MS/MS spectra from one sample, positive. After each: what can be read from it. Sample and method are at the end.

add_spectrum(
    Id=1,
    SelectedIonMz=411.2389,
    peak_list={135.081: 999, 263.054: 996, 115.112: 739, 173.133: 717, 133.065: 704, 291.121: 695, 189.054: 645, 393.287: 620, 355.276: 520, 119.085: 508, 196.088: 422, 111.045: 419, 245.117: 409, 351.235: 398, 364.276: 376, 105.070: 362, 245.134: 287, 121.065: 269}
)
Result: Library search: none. Formula: undetermined. Fragments with one fitting formula: 173.133 C13H17+, 135.081 C9H11O+, 121.065 C8H9O+, 119.085 C9H11+, 115.112 C7H15O+, 111.045 C6H7O2+, 105.070 C8H9+.

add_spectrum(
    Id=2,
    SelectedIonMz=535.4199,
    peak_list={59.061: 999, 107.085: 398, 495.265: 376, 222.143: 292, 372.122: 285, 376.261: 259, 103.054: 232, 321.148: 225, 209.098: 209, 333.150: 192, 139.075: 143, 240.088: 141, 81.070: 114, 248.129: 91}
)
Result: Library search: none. Formula: undetermined. Fragments with one fitting formula: 107.085 C8H11+, 103.054 C8H7+, 81.070 C6H9+, 59.061 C2H7N2+.

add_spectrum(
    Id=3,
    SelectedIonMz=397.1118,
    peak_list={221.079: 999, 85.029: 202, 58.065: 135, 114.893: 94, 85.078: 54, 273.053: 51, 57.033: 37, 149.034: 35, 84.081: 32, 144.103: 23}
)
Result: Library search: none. Formula: undetermined. Neutral losses: C6H8O6 to 221.079. Fragments with one fitting formula: 85.029 C4H5O2+, 58.065 C3H8N+.

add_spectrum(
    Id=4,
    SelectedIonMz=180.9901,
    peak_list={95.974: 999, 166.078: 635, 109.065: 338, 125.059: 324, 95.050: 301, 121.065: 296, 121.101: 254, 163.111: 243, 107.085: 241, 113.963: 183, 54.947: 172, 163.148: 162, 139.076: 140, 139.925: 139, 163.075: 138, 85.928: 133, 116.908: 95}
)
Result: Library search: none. Formula: undetermined.

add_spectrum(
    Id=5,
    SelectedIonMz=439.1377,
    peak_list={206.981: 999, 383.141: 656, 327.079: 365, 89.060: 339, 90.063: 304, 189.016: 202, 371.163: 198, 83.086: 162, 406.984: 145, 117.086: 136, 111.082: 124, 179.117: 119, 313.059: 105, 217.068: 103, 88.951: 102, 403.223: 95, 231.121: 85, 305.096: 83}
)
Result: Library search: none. Formula: undetermined. Fragments with one fitting formula: 89.060 C4H9O2+, 83.086 C6H11+.

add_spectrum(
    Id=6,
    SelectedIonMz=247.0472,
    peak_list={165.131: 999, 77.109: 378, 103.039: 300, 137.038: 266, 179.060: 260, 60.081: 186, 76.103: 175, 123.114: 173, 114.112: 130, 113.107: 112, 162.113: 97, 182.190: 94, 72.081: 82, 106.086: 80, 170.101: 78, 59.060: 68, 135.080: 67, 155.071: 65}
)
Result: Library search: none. Formula: undetermined. Fragments with one fitting formula: 155.071 C8H11O3+, 103.039 C4H7O3+, 72.081 C4H10N+, 60.081 C3H10N+, 59.060 C2H7N2+.

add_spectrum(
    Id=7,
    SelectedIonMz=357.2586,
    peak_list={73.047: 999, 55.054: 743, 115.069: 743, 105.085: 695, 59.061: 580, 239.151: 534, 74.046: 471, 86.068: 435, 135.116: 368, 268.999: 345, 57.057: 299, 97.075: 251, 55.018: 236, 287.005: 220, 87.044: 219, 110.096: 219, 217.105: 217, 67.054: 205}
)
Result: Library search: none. Formula: undetermined. Fragments with one fitting formula: 135.116 C10H15+, 110.096 C7H12N+, 97.075 C5H9N2+, 87.044 C4H7O2+, 67.054 C5H7+, 59.061 C2H7N2+, 55.054 C4H7+, 55.018 C3H3O+.

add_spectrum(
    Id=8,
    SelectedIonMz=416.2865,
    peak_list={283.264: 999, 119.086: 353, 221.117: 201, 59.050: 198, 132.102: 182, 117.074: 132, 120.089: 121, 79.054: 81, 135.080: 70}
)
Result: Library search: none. Formula: undetermined. Fragments with one fitting formula: 135.080 C9H11O+, 132.102 C6H14NO2+, 119.086 C9H11+, 79.054 C6H7+, 59.050 C3H7O+.

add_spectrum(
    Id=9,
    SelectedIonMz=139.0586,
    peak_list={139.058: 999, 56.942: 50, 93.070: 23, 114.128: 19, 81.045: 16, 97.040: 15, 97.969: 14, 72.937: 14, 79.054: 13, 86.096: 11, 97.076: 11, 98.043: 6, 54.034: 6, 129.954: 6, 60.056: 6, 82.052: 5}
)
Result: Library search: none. Formula: undetermined. Fragments with one fitting formula: 93.070 C7H9+, 79.054 C6H7+.

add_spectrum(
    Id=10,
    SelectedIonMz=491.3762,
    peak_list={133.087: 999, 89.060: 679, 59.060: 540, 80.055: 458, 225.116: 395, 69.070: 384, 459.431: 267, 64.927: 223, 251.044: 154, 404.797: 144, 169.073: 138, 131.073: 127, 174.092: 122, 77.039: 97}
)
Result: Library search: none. Formula: undetermined. Fragments with one fitting formula: 133.087 C6H13O3+, 89.060 C4H9O2+, 77.039 C6H5+, 69.070 C5H9+, 59.060 C2H7N2+.

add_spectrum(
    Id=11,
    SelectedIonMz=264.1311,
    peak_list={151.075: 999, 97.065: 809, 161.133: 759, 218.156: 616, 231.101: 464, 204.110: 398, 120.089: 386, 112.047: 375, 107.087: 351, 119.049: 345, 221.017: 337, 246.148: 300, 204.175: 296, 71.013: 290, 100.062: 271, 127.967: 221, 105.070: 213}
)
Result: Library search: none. Formula: undetermined. Neutral losses: C2H4O2 to 204.110. Fragments with one fitting formula: 105.070 C8H9+, 97.065 C6H9O+, 71.013 C3H3O2+.

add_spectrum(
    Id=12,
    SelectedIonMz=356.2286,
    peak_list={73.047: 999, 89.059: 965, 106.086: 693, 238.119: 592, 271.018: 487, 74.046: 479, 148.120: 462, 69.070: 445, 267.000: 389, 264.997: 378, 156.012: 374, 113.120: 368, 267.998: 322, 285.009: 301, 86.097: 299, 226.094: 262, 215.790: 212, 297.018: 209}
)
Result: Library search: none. Formula: undetermined. Fragments with one fitting formula: 106.086 C4H12NO2+, 89.059 C4H9O2+, 86.097 C5H12N+, 69.070 C5H9+.

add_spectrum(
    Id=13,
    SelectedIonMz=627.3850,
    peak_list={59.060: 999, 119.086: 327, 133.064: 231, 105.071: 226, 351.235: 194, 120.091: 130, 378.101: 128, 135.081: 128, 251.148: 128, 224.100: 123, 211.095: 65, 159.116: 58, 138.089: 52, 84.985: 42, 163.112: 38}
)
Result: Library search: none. Formula: undetermined. Fragments with one fitting formula: 159.116 C12H15+, 135.081 C9H11O+, 119.086 C9H11+, 105.071 C8H9+, 59.060 C2H7N2+.

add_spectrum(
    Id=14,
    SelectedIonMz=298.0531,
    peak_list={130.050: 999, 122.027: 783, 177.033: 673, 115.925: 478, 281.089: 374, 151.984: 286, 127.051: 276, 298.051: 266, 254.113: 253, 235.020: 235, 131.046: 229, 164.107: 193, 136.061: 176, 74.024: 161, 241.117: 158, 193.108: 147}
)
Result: Tentatively Cystinylglycine, NC(CSSCC(N)C(=O)NCC(=O)O)C(=O)O or a related isomer (C8H15N3O5S2, [M+H]+). Class: Carboxylic acids and derivatives. (p = 0.52).
Chance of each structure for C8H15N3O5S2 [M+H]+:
- 52% Cystinylglycine, NC(CSSCC(N)C(=O)NCC(=O)O)C(=O)O
- 22% NCC(=O)NC(CSSCC(N)C(=O)O)C(=O)O
- 5% NCC(=O)C(SSCC(N)C(=O)O)C(N)C(=O)O
- 21% other
Peaks:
- m/z 74.024 C2H4NO2+
- m/z 122.027 C3H8NO2S+
- m/z 127.051 C5H7N2O2+
- m/z 130.050 C5H8NO3+
- m/z 136.061 C4H10NO4+
- m/z 151.984 C3H6NO2S2+
- m/z 177.033 C5H9N2O3S+
- m/z 235.020 C7H11N2O3S2+
- m/z 298.051 precursor

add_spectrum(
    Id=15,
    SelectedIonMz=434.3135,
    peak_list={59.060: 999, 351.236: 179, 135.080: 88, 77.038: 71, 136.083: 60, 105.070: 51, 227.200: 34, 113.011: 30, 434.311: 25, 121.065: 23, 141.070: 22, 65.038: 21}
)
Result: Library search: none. Candidate ion formulas, none certain: C23H40N5O3+ 0.50. The first would be C23H39N5O3 as [M+H]+. Under C23H40N5O3+: assigned ions: 135.080 C9H11O+, 105.070 C8H9+, 77.038 C6H5+, 59.060 C2H7N2+.

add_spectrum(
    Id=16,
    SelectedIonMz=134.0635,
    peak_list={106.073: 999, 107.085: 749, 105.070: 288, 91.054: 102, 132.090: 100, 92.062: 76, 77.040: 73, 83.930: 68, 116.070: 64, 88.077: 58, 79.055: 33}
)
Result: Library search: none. Formula: undetermined.

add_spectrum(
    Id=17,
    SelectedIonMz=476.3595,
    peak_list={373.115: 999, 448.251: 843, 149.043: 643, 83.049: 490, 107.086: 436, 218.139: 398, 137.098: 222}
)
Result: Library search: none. Formula: undetermined. Fragments with one fitting formula: 107.086 C8H11+, 83.049 C5H7O+.

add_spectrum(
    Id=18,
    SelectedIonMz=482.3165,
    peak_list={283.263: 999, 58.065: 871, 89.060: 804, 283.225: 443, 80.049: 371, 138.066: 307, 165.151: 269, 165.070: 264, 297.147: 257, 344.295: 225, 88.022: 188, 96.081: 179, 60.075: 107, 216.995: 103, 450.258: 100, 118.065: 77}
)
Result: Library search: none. Candidate ion formulas, none certain: C24H44N5O3S+ 0.13. Fragments with one fitting formula: 138.066 C6H8N3O+, 118.065 C8H8N+, 96.081 C6H10N+, 89.060 C4H9O2+, 80.049 C5H6N+, 58.065 C3H8N+.

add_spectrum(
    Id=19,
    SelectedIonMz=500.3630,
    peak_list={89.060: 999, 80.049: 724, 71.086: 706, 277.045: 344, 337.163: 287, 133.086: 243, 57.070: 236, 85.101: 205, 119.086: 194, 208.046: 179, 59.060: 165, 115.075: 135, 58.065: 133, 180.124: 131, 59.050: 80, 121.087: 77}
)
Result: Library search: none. Formula: undetermined. Fragments with one fitting formula: 133.086 C6H13O3+, 119.086 C9H11+, 89.060 C4H9O2+, 85.101 C6H13+, 80.049 C5H6N+, 71.086 C5H11+, 59.060 C2H7N2+, 58.065 C3H8N+, 57.070 C4H9+.

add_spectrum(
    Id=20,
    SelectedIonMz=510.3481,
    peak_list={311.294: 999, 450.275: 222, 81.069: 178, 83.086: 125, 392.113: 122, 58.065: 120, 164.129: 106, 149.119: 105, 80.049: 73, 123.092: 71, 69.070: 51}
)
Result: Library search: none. Formula: undetermined. Fragments with one fitting formula: 164.129 C7H18NO3+, 123.092 C7H11N2+, 83.086 C6H11+, 81.069 C6H9+, 80.049 C5H6N+, 69.070 C5H9+, 58.065 C3H8N+.

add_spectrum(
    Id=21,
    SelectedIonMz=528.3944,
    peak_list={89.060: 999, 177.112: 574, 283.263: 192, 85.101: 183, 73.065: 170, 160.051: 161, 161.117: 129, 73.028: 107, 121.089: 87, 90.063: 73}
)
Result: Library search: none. Formula: undetermined. Fragments with one fitting formula: 161.117 C8H17O3+, 89.060 C4H9O2+, 85.101 C6H13+, 73.065 C4H9O+, 73.028 C3H5O2+.

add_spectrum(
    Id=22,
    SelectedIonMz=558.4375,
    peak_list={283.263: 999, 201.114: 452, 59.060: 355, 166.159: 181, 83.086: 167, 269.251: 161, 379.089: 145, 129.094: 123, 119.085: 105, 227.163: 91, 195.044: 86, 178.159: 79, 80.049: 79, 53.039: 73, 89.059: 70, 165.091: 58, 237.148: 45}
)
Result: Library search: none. Formula: undetermined. Fragments with one fitting formula: 166.159 C11H20N+, 119.085 C9H11+, 89.059 C4H9O2+, 83.086 C6H11+, 80.049 C5H6N+, 59.060 C2H7N2+, 53.039 C4H5+.

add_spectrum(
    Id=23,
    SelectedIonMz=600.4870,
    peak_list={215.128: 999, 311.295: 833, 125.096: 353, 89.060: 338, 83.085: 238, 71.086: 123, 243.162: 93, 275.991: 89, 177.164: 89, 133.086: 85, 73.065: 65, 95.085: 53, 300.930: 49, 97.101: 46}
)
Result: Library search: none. Candidate ion formulas, none certain: C34H66NO7+ 0.36. Fragments with one fitting formula: 133.086 C6H13O3+, 95.085 C7H11+, 89.060 C4H9O2+, 83.085 C6H11+, 73.065 C4H9O+, 71.086 C5H11+.

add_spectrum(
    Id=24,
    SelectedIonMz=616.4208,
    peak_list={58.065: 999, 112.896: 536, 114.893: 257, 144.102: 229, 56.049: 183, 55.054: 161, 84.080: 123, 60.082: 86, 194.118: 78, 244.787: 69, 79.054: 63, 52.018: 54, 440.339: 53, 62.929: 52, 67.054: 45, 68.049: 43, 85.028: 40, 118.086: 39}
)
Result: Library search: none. Formula: undetermined. Fragments with one fitting formula: 144.102 C7H14NO2+, 84.080 C5H10N+, 79.054 C6H7+, 58.065 C3H8N+, 56.049 C3H6N+, 55.054 C4H7+, 52.018 C3H2N+.

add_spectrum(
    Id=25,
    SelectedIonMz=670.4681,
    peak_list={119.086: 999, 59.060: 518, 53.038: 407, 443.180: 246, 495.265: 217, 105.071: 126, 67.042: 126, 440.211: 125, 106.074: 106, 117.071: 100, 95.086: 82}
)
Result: Best ion formula, uncertain: C40H64NO7+. (p = 0.68).
Peaks:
- m/z 53.038 C4H5+
- m/z 95.086 C7H11+
- m/z 117.071 C9H9+
- m/z 119.086 C9H11+
